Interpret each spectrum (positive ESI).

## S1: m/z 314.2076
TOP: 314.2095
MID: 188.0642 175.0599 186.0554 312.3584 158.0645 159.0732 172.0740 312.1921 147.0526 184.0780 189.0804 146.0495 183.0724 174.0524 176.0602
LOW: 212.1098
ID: Tentative composition C15H28N3O4+. This spectrum alone may not be enough to confirm it. tR 8.4 min.

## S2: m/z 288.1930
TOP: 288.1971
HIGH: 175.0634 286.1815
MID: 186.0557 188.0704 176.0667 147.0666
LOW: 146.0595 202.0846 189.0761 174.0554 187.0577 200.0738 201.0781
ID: Tentative composition C18H26NO2+. Confidence 0.80. tR 4.8 min.
Fragment ions: 146.0595: C9H8NO+; 174.0554: C10H8NO2+; 188.0704: C11H10NO2+; 202.0846: C12H12NO2+; 288.1971: C18H26NO2+ precursor

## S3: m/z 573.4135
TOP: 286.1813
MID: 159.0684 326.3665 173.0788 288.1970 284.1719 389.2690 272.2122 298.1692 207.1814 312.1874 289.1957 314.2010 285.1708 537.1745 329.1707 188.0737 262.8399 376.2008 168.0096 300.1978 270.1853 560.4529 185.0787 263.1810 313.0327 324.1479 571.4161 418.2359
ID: Tentative composition C33H58NaO6+. Another ion of the same compound would help confirm this. tR 6.7 min.

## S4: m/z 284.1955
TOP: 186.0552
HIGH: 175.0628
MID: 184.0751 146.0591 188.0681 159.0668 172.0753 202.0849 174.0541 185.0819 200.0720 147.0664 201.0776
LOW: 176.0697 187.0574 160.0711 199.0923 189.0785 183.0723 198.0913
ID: Reads as calcium adduct ion (CaC13H30N3O+). Confidence 0.91. tR 4.7 min.

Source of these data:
Organism or sample type: Pseudomonas aeruginosa
Instrument: microTOF LC
Extract: ethyl acetate/methanol
Strain: PA14
Genotype: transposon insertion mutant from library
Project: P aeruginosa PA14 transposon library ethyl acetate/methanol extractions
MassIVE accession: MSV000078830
